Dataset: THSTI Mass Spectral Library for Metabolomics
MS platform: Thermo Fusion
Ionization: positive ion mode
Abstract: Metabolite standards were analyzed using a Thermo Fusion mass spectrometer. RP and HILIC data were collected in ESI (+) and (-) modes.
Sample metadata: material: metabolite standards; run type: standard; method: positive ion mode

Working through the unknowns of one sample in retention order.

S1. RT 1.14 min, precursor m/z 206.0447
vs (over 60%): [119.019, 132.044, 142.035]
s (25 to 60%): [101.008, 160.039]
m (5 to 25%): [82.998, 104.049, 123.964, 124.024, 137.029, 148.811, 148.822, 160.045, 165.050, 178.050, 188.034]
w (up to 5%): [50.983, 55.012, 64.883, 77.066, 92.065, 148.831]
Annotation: C10H8NO4+; most likely C10H7NO4 as [M+H]+. No structure assigned. Some main peaks are unassigned, so the spectrum may be mixed.

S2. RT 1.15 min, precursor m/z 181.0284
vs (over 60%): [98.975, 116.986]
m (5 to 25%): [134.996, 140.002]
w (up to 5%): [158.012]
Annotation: Probably not a sample metabolite as such: calcium adduct ion, CaC6H9N2O2+. Estimated probability 0.89.

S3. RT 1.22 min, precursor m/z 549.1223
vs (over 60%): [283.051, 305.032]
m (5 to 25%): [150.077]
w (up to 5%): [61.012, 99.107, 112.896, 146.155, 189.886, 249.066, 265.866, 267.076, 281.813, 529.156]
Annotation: Low-mass fragments fit 150.077 C6H8N5+. Ranked ion formulas (unconfirmed): C16H26N6NaO12S+, score 0.13.

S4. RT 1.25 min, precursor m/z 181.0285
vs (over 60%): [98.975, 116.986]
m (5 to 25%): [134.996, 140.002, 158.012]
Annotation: Probably not a sample metabolite as such: calcium adduct ion, CaC6H9N2O2+. Estimated probability 0.89.

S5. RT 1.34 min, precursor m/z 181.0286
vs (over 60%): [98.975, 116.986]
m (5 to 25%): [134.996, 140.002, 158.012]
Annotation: Probably not a sample metabolite as such: calcium adduct ion, CaC6H9N2O2+. Estimated probability 0.89.

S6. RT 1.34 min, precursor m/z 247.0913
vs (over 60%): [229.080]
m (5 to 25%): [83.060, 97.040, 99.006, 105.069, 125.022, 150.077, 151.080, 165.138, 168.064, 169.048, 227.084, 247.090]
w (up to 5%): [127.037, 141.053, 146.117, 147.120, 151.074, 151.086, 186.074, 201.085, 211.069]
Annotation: Mass differences fit H2O to 229.080. Low-mass fragments fit 105.069 C8H9+, 97.040 C4H5N2O+, 83.060 C4H7N2+.

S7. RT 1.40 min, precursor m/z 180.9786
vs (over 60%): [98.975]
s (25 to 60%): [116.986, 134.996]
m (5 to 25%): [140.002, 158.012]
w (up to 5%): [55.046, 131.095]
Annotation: Reads as inorganic or metal-containing ion. Estimated probability 0.80.

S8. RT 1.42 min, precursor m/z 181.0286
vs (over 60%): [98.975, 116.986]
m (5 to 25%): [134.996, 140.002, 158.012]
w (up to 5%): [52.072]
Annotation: Probably not a sample metabolite as such: calcium adduct ion, CaC6H9N2O2+. Estimated probability 0.89.
